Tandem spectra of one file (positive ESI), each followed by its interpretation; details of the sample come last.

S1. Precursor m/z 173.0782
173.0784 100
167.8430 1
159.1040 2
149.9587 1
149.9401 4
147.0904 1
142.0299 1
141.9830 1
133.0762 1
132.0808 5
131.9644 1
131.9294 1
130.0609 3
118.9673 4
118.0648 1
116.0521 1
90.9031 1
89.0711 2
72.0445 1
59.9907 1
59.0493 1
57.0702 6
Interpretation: Likely inorganic or metal-containing ion. A better scan would help confirm this. RT 9.5 min.

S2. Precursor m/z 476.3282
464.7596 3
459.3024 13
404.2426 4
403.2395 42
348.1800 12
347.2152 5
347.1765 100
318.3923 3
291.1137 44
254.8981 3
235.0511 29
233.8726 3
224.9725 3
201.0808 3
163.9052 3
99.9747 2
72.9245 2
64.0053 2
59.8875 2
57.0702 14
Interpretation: [M+NH4]+ of C28H43O3P; best candidate, uncertain: bis(2,4-ditert-butylphenyl) hydrogen phosphite, CC(C)(C)c1ccc(OP(O)Oc2ccc(C(C)(C)C)cc2C(C)(C)C)c(C(C)(C)C)c1. Class: Benzene and substituted derivatives. RT 9.5 min.
Peak assignments: m/z 57.0702 C4H9+ | m/z 235.0511 C12H12O3P+ | m/z 291.1137 C16H20O3P+ (loss of C12H27N) | m/z 347.1765 C20H28O3P+ (loss of C8H19N) | m/z 403.2395 C24H36O3P+ (loss of C4H11N) | m/z 459.3024 C28H44O3P+ (loss of NH3)
Structure candidates for C28H43O3P [M+NH4]+, most likely first: bis(2,4-ditert-butylphenyl) hydrogen phosphite, CC(C)(C)c1ccc(OP(O)Oc2ccc(C(C)(C)C)cc2C(C)(C)C)c(C(C)(C)C)c1 (0.57) | none of these (0.43)

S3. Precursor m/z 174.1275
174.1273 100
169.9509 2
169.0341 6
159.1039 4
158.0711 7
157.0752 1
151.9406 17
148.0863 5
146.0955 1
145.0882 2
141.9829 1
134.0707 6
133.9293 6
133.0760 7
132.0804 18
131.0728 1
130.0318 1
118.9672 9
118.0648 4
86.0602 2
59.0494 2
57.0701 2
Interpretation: [M+H]+ of C12H15N; best candidate, uncertain: 2,2,4-Trimethyl-1,2-dihydroquinoline, CC1=CC(C)(C)Nc2ccccc21. RT 9.6 min.

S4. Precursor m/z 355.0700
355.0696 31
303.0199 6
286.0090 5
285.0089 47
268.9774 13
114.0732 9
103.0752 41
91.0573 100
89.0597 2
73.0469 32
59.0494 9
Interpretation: Likely siloxane background ion. RT 9.6 min.

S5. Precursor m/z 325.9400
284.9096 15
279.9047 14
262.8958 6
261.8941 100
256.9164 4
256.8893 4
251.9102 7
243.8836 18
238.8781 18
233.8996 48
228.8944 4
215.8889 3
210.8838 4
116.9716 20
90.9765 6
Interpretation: Likely inorganic or metal-containing ion. RT 9.5 min.

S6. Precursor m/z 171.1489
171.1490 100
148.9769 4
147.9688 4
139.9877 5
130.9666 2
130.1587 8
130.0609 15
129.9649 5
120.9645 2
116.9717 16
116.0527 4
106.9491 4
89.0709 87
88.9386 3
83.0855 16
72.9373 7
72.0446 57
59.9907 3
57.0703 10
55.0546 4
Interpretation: [M+H]+ of C9H18N2O; best candidate, uncertain: 3-Cyclohexyl-1,1-dimethylurea, CN(C)C(=O)NC1CCCCC1. RT 9.5 min.
Peak assignments: m/z 55.0546 C4H7+ (loss of C5H12N2O) | m/z 57.0703 C4H9+ (loss of C5H10N2O) | m/z 72.0446 C3H6NO+ (loss of C6H13N) | m/z 83.0855 C6H11+ (loss of C3H8N2O) | m/z 89.0709 C3H9N2O+ (loss of C6H10) | m/z 171.1490 C9H19N2O+ precursor
Structure candidates for C9H18N2O [M+H]+, most likely first: 3-Cyclohexyl-1,1-dimethylurea, CN(C)C(=O)NC1CCCCC1 (0.53) | none of these (0.47)

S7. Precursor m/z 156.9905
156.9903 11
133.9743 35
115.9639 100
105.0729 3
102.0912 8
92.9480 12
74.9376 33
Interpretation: Likely inorganic or metal-containing ion. RT 9.5 min.

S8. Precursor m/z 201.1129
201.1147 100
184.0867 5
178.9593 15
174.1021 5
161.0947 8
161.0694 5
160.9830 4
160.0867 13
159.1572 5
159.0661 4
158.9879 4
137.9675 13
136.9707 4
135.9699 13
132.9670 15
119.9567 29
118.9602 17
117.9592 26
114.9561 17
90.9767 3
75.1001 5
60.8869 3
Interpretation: Likely inorganic or metal-containing ion. RT 9.5 min.

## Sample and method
Source given for the study: food fermentation metagenome
Mass spectrometer: Q Exactive
Preparation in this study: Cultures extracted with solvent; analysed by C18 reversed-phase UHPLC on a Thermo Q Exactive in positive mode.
Method: C18 RP-UHPLC positive, Q Exactive
Project: cheese cultures - Jan 2018
